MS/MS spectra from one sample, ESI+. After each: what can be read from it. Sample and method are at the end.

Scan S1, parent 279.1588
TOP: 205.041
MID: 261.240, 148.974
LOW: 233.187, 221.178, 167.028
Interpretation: Composition C16H23O4+; not identified further. This scan alone may not settle the call. Much of the strong signal is not assigned to this ion. Retention 13.7 min.

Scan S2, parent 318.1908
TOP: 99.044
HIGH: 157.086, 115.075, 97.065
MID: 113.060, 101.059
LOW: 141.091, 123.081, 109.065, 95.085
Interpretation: Peaks explained: 157.086 C8H13O3+, 115.075 C6H11O2+, 99.044 C5H7O2+, 97.065 C6H9O+. C15H28NO6+; most likely C15H24O6 as [M+NH4]+. No structure assigned. (p = 0.87). Retention 13.7 min.
Structure candidates for C15H24O6 [M+NH4]+, most likely first: CC=COC1C(C2COC(C)(C)O2)OC2OC(C)(C)OC21: 0.11; something else: 0.89

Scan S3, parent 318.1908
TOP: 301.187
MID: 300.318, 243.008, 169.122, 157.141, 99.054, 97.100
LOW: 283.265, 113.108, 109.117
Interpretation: Composition C15H28NO6+; not identified further. This scan alone may not settle the call. Retention 13.7 min.

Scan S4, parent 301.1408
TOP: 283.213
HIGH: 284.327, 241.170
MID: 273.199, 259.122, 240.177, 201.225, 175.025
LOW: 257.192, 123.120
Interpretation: Ion formula probably C16H22NaO4+. This scan alone may not settle the call. Much of the strong signal is not assigned to this ion. Retention 13.8 min.

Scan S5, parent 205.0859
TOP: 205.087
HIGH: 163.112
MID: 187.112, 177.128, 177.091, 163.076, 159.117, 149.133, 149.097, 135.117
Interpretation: Ion formula probably C12H13O3+. This scan alone may not settle the call. Retention 13.8 min.

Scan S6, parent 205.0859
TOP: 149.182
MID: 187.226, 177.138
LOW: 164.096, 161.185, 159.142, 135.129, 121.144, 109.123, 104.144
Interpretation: Ion formula probably C12H13O3+. This scan alone may not settle the call. Much of the strong signal is not assigned to this ion. Retention 13.8 min.

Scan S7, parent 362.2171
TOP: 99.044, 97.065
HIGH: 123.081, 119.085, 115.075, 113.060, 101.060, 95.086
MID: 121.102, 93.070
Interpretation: Assigned ions: 113.060 C6H9O2+, 99.044 C5H7O2+, 97.065 C6H9O+. Ion formula probably C17H32NO7+. (p = 0.59). Retention 13.8 min.

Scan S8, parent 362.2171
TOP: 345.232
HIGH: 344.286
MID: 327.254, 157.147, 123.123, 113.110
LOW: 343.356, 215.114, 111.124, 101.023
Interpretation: Composition C17H32NO7+; not identified further. This scan alone may not settle the call. Much of the strong signal is not assigned to this ion. Retention 13.8 min.

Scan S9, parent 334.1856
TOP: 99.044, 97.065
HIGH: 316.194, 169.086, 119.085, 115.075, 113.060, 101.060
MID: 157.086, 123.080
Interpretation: Ion formula probably C15H28NO7+. This spectrum alone may not be enough to confirm it. (p = 0.61). Retention 13.8 min.

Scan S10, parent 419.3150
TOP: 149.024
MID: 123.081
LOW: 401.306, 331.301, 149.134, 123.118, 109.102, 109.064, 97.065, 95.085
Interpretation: Peaks explained: 401.306 C26H41O3+, 149.024 C8H5O3+, 123.118 C9H15+, 123.081 C8H11O+, 109.102 C8H13+, 109.064 C7H9O+. Tentatively Diisononyl phthalate, CC(C)CCCCCCOC(=O)c1ccccc1C(=O)OCCCCCCC(C)C or a related isomer (C26H42O4, [M+H]+). (p = 0.55). Retention 13.8 min.
Structure candidates for C26H42O4 [M+H]+, most likely first: Diisononyl phthalate, CC(C)CCCCCCOC(=O)c1ccccc1C(=O)OCCCCCCC(C)C: 0.17; 2-(16-methylheptadecoxycarbonyl)benzoic acid, CC(C)CCCCCCCCCCCCCCCOC(=O)c1ccccc1C(=O)O: 0.07; Octyl decyl phthalate, CCCCCCCCCCOC(=O)c1ccccc1C(=O)OCCCCCCCC: 0.05; 2-octadecoxycarbonylbenzoic acid, CCCCCCCCCCCCCCCCCCOC(=O)c1ccccc1C(=O)O: 0.05; Dinonyl phthalate, CCCCCCCCCOC(=O)c1ccccc1C(=O)OCCCCCCCCC: 0.04; something else: 0.62

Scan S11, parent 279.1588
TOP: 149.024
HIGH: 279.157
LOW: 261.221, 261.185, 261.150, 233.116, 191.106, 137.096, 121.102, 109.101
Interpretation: Fragment formulas: 191.106 C12H15O2+, 149.024 C8H5O3+, 137.096 C9H13O+. C16H23O4+; most likely C16H22O4 as [M+H]+. No structure assigned. Likely class: Benzene and substituted derivatives. (p = 0.94). Retention 13.9 min.
Structure candidates for C16H22O4 [M+H]+, most likely first: Dibutyl phthalate, CCCCOC(=O)c1ccccc1C(=O)OCCCC: 0.30; Diisobutyl phthalate, CC(C)COC(=O)c1ccccc1C(=O)OCC(C)C: 0.07; MEHP, CCCCC(CC)COC(=O)c1ccccc1C(=O)O: 0.05; something else: 0.58

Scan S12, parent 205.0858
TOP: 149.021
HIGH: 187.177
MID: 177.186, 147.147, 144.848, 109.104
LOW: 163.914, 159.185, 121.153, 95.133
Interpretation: Ion formula probably C12H13O3+. This scan alone may not settle the call. Much of the strong signal is not assigned to this ion. Retention 13.9 min.

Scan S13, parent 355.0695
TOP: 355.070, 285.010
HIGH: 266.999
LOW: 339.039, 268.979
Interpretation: Reads as siloxane background ion. (p = 0.95). Retention 14.0 min.

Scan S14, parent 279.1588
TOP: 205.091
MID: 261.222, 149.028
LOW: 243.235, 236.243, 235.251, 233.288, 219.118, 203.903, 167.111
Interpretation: Composition C16H23O4+; not identified further. Much of the strong signal is not assigned to this ion. Retention 14.0 min.

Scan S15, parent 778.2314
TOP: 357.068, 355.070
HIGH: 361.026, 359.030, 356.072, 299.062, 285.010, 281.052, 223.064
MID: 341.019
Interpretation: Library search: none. Formula: undetermined. Retention 14.1 min.

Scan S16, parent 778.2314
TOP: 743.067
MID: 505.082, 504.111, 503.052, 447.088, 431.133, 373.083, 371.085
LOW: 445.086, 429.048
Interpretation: Reads as siloxane background ion. This scan alone may not settle the call. (p = 0.93). Retention 14.1 min.

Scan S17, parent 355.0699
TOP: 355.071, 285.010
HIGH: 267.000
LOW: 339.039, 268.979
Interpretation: Reads as siloxane background ion. (p = 0.95). Retention 14.2 min.

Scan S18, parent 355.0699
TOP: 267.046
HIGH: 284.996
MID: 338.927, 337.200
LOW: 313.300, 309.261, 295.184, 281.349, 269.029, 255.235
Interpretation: Reads as siloxane background ion. This scan alone may not settle the call. (p = 0.93). Retention 14.2 min.

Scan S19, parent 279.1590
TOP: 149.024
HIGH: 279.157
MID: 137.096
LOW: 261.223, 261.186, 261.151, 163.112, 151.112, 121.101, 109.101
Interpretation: Fragments: 151.112 C10H15O+, 149.024 C8H5O3+, 137.096 C9H13O+. C16H23O4+; most likely C16H22O4 as [M+H]+. No structure assigned. Likely class: Benzene and substituted derivatives. (p = 0.94). Retention 14.2 min.
Structure candidates for C16H22O4 [M+H]+, most likely first: Dibutyl phthalate, CCCCOC(=O)c1ccccc1C(=O)OCCCC: 0.30; Diisobutyl phthalate, CC(C)COC(=O)c1ccccc1C(=O)OCC(C)C: 0.07; MEHP, CCCCC(CC)COC(=O)c1ccccc1C(=O)O: 0.05; something else: 0.58

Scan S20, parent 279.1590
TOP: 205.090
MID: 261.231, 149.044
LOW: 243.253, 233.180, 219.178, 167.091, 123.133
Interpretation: Composition C16H23O4+; not identified further. This scan alone may not settle the call. Much of the strong signal is not assigned to this ion. Retention 14.2 min.

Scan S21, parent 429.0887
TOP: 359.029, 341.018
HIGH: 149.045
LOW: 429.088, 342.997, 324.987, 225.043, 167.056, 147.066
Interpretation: Reads as siloxane background ion. (p = 0.95). Retention 14.2 min.

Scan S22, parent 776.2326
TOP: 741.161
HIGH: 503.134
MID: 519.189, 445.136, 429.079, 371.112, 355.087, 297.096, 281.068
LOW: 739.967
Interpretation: Reads as siloxane background ion. This scan alone may not settle the call. (p = 0.93). Retention 14.2 min.

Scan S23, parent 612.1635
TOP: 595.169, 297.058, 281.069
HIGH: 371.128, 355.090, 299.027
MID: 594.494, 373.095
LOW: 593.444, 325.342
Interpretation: Reads as siloxane background ion. This scan alone may not settle the call. (p = 0.93). Retention 14.2 min.

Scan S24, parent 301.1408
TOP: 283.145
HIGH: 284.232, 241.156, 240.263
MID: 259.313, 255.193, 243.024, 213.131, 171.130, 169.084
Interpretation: Ion formula probably C16H22NaO4+. Retention 14.3 min.

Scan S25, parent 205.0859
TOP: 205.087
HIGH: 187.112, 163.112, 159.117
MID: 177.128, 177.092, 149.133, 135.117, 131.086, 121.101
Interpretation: Ion formula probably C12H13O3+. This scan alone may not settle the call. Retention 14.3 min.

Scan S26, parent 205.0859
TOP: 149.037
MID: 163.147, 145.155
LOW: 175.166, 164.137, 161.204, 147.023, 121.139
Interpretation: Ion formula probably C12H13O3+. This scan alone may not settle the call. Retention 14.3 min.

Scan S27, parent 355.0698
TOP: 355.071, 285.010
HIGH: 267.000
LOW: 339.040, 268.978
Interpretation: Reads as siloxane background ion. (p = 0.95). Retention 14.3 min.

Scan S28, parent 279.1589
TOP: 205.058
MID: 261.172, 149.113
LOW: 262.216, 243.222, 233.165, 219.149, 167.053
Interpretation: Composition C16H23O4+; not identified further. This scan alone may not settle the call. Much of the strong signal is not assigned to this ion. Retention 14.3 min.

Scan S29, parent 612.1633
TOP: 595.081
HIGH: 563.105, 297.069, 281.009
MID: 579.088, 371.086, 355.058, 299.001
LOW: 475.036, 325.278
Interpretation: Reads as siloxane background ion. This scan alone may not settle the call. (p = 0.93). Retention 14.4 min.

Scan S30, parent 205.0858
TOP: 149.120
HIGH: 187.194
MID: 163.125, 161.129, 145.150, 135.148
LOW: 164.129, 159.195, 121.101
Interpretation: Ion formula probably C12H13O3+. This scan alone may not settle the call. Much of the strong signal is not assigned to this ion. Retention 14.5 min.

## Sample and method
Species: Homo sapiens
Mass spectrometer: LTQ Orbitrap Velos
Study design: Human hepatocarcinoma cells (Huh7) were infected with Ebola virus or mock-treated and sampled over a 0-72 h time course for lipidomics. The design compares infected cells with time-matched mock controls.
This injection: extract: chloroform/methanol lipid phase (MPLEx); material: hepatocarcinoma cell line cells; treatment: Ebola virus infection; method: lipidomics LC-MS/MS positive mode, LTQ Orbitrap Velos; time: 24 h
Title: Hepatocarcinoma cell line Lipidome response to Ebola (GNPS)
Keywords: omics, lipidomics, Ebola
